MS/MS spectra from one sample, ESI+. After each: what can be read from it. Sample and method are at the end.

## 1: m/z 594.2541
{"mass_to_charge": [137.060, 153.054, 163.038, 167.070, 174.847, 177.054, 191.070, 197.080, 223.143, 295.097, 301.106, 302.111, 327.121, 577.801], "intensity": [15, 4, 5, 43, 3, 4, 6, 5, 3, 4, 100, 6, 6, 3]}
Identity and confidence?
Unassigned. Elutes at 8.0 min.

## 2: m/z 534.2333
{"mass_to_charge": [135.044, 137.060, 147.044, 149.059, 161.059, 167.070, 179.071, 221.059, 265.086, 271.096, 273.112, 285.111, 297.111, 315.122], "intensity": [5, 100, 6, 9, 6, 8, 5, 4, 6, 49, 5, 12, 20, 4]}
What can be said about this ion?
No annotation. Elutes at 7.8 min.

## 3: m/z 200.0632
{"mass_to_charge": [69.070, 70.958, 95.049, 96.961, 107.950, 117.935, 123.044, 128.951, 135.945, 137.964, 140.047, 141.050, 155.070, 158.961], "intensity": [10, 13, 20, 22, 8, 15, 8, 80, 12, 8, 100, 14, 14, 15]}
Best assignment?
Ion formula C9H11O5+; adduct and structure open. The selected precursor is its M+1 isotope peak. Elutes at 8.0 min.

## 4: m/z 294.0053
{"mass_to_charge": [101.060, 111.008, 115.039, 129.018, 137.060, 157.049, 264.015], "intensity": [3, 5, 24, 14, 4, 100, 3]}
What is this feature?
By mass alone: 115.039 C5H7O3+, 111.008 C5H3O3+. Elutes at 7.8 min.

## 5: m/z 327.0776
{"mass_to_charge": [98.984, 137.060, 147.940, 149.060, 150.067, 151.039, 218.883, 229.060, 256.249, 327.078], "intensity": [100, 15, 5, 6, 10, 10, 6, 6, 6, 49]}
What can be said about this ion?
No confident match or formula. Elutes at 7.9 min.

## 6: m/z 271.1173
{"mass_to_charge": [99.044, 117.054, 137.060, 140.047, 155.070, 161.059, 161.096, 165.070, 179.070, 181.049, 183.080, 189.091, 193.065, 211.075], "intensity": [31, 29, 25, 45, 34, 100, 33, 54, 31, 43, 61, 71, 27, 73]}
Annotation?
By mass alone: 117.054 C5H9O3+. Elutes at 7.8 min.

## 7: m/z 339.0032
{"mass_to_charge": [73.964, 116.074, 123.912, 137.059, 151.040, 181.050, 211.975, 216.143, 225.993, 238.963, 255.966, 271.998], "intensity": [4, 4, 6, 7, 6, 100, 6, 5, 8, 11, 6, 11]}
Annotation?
Unassigned. Elutes at 7.9 min.

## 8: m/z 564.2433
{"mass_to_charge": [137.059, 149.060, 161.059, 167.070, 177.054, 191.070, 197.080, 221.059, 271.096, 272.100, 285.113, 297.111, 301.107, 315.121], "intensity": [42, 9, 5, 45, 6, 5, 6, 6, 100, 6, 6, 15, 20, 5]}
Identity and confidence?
Unknown. Elutes at 8.0 min.

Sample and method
Organisms in the study include: Bacteria, Fungi
MS platform: Q Exactive Plus
Study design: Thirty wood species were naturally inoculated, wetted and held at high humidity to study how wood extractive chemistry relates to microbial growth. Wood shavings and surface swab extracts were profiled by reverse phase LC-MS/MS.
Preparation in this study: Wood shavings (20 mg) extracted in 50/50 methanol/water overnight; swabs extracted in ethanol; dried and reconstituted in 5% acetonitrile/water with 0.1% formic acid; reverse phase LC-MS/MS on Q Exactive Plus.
Sample: material: wood shavings extract; method: reverse phase LC-MS/MS, Q Exactive Plus; extract: 50% methanol soak
Project: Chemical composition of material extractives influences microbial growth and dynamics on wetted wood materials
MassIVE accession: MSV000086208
